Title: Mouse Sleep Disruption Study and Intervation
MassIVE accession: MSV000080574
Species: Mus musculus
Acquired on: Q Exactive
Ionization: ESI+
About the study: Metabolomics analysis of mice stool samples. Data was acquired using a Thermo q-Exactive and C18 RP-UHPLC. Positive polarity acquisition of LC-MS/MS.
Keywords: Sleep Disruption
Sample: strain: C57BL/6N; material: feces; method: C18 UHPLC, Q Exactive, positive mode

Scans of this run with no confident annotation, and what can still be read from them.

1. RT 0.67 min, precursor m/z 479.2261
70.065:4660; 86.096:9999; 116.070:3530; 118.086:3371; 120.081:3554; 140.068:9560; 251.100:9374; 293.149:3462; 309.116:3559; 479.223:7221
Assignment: Fragments with one fitting formula: 118.086 C5H12NO2+, 116.070 C5H10NO2+, 86.096 C5H12N+, 70.065 C4H8N+.

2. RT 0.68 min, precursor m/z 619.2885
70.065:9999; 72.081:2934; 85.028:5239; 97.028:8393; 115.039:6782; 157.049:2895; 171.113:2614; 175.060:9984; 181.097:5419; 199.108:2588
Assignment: Fragments with one fitting formula: 115.039 C5H7O3+, 85.028 C4H5O2+, 72.081 C4H10N+, 70.065 C4H8N+.

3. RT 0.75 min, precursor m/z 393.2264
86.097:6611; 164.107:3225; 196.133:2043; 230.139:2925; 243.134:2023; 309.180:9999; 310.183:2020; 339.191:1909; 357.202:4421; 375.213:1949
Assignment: Fragments with one fitting formula: 86.097 C5H12N+.

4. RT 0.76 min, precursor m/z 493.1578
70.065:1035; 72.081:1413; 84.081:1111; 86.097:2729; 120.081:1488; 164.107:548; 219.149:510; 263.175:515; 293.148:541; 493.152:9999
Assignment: Fragments with one fitting formula: 164.107 C10H14NO+, 86.097 C5H12N+, 84.081 C5H10N+, 72.081 C4H10N+, 70.065 C4H8N+.

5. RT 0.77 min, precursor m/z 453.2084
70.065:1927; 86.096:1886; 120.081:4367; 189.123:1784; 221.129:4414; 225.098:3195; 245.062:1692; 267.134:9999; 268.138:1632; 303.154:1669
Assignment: Fragments with one fitting formula: 86.096 C5H12N+, 70.065 C4H8N+.

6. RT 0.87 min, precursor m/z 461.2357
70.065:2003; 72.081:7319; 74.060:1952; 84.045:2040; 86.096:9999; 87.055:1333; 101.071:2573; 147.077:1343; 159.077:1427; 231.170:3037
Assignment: Fragments with one fitting formula: 159.077 C6H11N2O3+, 101.071 C4H9N2O+, 87.055 C3H7N2O+, 86.096 C5H12N+, 84.045 C4H6NO+, 74.060 C3H8NO+, 72.081 C4H10N+, 70.065 C4H8N+.

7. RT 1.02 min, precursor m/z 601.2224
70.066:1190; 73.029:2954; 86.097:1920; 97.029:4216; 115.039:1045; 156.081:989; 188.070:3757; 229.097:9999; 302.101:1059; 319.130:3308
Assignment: Fragments with one fitting formula: 156.081 C11H10N+, 115.039 C5H7O3+, 97.029 C5H5O2+, 86.097 C5H12N+, 73.029 C3H5O2+, 70.066 C4H8N+. Tentative formulas, best first: C26H37N2O14+, score 0.08.

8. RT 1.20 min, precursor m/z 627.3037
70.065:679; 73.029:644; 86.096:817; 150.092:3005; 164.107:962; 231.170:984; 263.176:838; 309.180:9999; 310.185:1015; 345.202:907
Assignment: Fragments with one fitting formula: 150.092 C9H12NO+, 86.096 C5H12N+, 73.029 C3H5O2+, 70.065 C4H8N+.

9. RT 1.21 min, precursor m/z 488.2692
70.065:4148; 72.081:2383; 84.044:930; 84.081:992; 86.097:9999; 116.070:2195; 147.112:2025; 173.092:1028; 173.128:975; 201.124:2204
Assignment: Fragments with one fitting formula: 173.092 C7H13N2O3+, 147.112 C6H15N2O2+, 116.070 C5H10NO2+, 86.097 C5H12N+, 84.081 C5H10N+, 84.044 C4H6NO+, 72.081 C4H10N+, 70.065 C4H8N+.

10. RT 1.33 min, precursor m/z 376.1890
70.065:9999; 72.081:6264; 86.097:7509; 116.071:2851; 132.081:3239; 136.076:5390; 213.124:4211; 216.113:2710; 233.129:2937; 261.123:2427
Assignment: Fragments with one fitting formula: 132.081 C9H10N+, 116.071 C5H10NO2+, 86.097 C5H12N+, 72.081 C4H10N+, 70.065 C4H8N+. Tentative formulas, best first: C16H30N3O5S+, score 0.18.

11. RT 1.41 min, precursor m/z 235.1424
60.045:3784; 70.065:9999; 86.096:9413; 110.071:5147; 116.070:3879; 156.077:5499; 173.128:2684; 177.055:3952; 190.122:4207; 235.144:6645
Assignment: Ion formula probably C13H19N2O2+.
Assigned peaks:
  60.045: C2H6NO+ (C11H13NO lost)
  70.065: C4H8N+ (C9H11NO2 lost)
  86.096: C5H12N+ (C8H7NO2 lost)
  116.070: C5H10NO2+ (C8H9N lost)
  190.122: C12H16NO+ (CH3NO lost)
  235.144: C13H19N2O2+ (precursor)

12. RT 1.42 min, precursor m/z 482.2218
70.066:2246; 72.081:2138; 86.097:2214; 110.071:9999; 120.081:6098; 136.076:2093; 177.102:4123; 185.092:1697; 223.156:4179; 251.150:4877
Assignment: Ion C19H33N5NaO8+, likely [M+Na]+ of C19H33N5O8; structure open. This ion alone may not settle the call.
Assigned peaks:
  70.066: C4H8N+
  72.081: C4H10N+
  86.097: C5H12N+
  110.071: C5H8N3+
  136.076: C8H10NO+
  177.102: C10H13N2O+
  185.092: C8H13N2O3+
  223.156: C11H19N4O+

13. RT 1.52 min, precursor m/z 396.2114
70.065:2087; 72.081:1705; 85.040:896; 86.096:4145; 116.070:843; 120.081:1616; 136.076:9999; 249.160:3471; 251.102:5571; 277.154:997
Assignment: Tentatively Leu-Tyr-Thr, CC(C)CC(N)C(=O)NC(Cc1ccc(O)cc1)C(=O)NC(C(=O)O)C(C)O or a related isomer (C19H29N3O6, [M+H]+).
Assigned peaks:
  70.065: C4H8N+
  72.081: C4H10N+
  85.040: C3H5N2O+
  86.096: C5H12N+
  116.070: C5H10NO2+
  136.076: C8H10NO+
  249.160: C14H21N2O2+ (C5H9NO4 lost)
  251.102: C12H15N2O4+ (C7H15NO2 lost)
  277.154: C15H21N2O3+ (C4H9NO3 lost)

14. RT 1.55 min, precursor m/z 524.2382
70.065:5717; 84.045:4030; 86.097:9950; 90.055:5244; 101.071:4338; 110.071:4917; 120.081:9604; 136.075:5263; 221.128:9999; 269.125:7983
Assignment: Fragments with one fitting formula: 101.071 C4H9N2O+, 90.055 C3H8NO2+, 86.097 C5H12N+, 84.045 C4H6NO+, 70.065 C4H8N+.

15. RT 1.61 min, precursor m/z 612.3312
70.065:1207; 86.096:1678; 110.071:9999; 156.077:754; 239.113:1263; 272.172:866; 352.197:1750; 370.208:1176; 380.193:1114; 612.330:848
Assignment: Fragments with one fitting formula: 86.096 C5H12N+, 70.065 C4H8N+.

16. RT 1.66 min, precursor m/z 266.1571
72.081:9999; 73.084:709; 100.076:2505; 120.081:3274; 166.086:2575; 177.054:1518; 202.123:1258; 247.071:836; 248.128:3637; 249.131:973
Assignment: Tentatively Valylphenylalanine, CC(C)C(N)C(=O)NC(Cc1ccccc1)C(=O)O or a related isomer (C14H20N2O3, [M+H]+). What was isolated is the M+1 isotope of that ion.

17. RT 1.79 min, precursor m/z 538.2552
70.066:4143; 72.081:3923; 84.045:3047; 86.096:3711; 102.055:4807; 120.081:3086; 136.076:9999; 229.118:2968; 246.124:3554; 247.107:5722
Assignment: Fragments with one fitting formula: 102.055 C4H8NO2+, 86.096 C5H12N+, 84.045 C4H6NO+, 72.081 C4H10N+, 70.066 C4H8N+.

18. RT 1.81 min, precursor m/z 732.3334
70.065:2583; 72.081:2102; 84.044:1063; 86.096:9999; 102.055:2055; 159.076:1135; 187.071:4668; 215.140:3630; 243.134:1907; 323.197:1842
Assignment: Fragments with one fitting formula: 159.076 C6H11N2O3+, 102.055 C4H8NO2+, 86.096 C5H12N+, 84.044 C4H6NO+, 72.081 C4H10N+, 70.065 C4H8N+.

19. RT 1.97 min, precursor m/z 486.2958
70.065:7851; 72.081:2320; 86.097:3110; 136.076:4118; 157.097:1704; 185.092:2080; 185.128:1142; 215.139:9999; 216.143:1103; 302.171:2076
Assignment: Tentative formulas, best first: C27H40N3O5+, score 0.61. If right, neutral C27H39N3O5, [M+H]+. Under C27H40N3O5+: assigned ions: 302.171 C13H24N3O5+, 215.139 C10H19N2O3+, 185.128 C9H17N2O2+, 185.092 C8H13N2O3+, 157.097 C7H13N2O2+, 136.076 C8H10NO+, 86.097 C5H12N+, 72.081 C4H10N+, 70.065 C4H8N+.

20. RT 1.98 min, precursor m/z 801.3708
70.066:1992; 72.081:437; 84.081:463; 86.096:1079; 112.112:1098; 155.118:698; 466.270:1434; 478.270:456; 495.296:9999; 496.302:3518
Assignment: Fragments with one fitting formula: 155.118 C8H15N2O+, 112.112 C7H14N+, 86.096 C5H12N+, 70.066 C4H8N+.

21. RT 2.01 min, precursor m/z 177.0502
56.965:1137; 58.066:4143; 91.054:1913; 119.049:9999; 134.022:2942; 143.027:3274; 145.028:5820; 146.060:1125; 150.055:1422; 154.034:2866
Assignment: Not annotated.

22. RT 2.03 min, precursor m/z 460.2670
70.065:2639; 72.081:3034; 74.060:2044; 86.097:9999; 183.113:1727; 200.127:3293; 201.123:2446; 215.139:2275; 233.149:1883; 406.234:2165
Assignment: Neutral losses: 3 H2O to 406.234. Fragments with one fitting formula: 86.097 C5H12N+, 74.060 C3H8NO+, 72.081 C4H10N+, 70.065 C4H8N+.

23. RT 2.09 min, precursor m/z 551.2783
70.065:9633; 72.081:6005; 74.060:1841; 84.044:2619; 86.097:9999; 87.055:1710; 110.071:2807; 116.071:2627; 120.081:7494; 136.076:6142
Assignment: Fragments with one fitting formula: 136.076 C8H10NO+, 116.071 C5H10NO2+, 110.071 C5H8N3+, 87.055 C3H7N2O+, 86.097 C5H12N+, 84.044 C4H6NO+, 74.060 C3H8NO+, 72.081 C4H10N+, 70.065 C4H8N+. Tentative formulas, best first: C28H43N2O7S+, score 0.08.

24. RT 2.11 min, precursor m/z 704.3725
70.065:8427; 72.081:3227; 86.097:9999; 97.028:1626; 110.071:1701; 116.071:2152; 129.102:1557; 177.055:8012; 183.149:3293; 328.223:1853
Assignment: Fragments with one fitting formula: 116.071 C5H10NO2+, 110.071 C5H8N3+, 86.097 C5H12N+, 72.081 C4H10N+, 70.065 C4H8N+.

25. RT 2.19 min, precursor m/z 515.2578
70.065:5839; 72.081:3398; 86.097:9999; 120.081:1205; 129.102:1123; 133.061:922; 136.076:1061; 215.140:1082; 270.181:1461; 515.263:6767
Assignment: Fragments with one fitting formula: 136.076 C8H10NO+, 86.097 C5H12N+, 72.081 C4H10N+, 70.065 C4H8N+.

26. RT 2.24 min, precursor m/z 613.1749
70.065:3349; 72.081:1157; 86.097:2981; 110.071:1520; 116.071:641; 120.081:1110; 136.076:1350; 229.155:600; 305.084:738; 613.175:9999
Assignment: Fragments with one fitting formula: 116.071 C5H10NO2+, 86.097 C5H12N+, 72.081 C4H10N+, 70.065 C4H8N+.

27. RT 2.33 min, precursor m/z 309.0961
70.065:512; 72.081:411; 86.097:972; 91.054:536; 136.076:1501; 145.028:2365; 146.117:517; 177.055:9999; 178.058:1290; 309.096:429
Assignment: Ion formula probably C15H17O7+.
Possible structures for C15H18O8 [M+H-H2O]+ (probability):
  COc1cc(C=CC(=O)OC2OC(CO)C(O)C2O)ccc1O (0.05)
  COc1cc(C=CC(=O)O)ccc1OC1OC(CO)C(O)C1O (in silico) (0.04)
  5-O-(trans-feruloyl)-arabinofuranose, COc1cc(C=CC(=O)OCC2OC(O)C(O)C2O)ccc1O (0.04)
  none of these (0.87)
Assigned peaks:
  91.054: C7H7+
  145.028: C9H5O2+ (C6H12O5 lost)
  177.055: C10H9O3+ (C5H8O4 lost)
  309.096: C15H17O7+ (precursor)

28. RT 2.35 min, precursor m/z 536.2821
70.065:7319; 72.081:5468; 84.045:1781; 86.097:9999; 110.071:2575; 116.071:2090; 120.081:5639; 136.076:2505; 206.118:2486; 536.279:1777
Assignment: Fragments with one fitting formula: 136.076 C8H10NO+, 116.071 C5H10NO2+, 86.097 C5H12N+, 84.045 C4H6NO+, 72.081 C4H10N+, 70.065 C4H8N+.

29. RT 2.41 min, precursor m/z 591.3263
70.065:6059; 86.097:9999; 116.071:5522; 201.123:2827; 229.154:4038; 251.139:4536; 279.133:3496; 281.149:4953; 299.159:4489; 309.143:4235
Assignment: Ion C26H47N4O11+, likely [M+H]+ of C26H46N4O11; structure open.
Assigned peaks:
  70.065: C4H8N+
  86.097: C5H12N+
  116.071: C5H10NO2+
  201.123: C9H17N2O3+
  229.154: C11H21N2O3+
  251.139: C13H19N2O3+
  279.133: C14H19N2O4+
  281.149: C14H21N2O4+
  299.159: C14H23N2O5+
  309.143: C15H21N2O5+

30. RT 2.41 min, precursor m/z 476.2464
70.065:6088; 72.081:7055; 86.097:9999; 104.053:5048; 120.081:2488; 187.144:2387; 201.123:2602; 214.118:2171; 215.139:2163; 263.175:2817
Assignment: Fragments with one fitting formula: 86.097 C5H12N+, 72.081 C4H10N+, 70.065 C4H8N+.

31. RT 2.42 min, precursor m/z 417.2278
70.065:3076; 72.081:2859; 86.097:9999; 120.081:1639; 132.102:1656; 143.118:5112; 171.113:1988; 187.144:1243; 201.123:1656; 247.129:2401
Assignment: Fragments with one fitting formula: 86.097 C5H12N+, 72.081 C4H10N+, 70.065 C4H8N+.

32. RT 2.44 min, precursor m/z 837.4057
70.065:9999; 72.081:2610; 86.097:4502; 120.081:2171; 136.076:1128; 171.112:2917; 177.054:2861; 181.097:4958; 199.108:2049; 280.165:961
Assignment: Fragments with one fitting formula: 136.076 C8H10NO+, 86.097 C5H12N+, 72.081 C4H10N+, 70.065 C4H8N+.

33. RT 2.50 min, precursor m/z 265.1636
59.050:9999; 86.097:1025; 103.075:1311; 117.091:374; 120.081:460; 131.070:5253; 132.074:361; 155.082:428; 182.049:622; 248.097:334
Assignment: Fragments with one fitting formula: 86.097 C5H12N+, 59.050 C3H7O+.

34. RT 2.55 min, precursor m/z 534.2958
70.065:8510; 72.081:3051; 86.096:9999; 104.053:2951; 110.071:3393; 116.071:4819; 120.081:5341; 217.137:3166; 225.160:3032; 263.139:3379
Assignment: Fragments with one fitting formula: 116.071 C5H10NO2+, 86.096 C5H12N+, 72.081 C4H10N+, 70.065 C4H8N+.
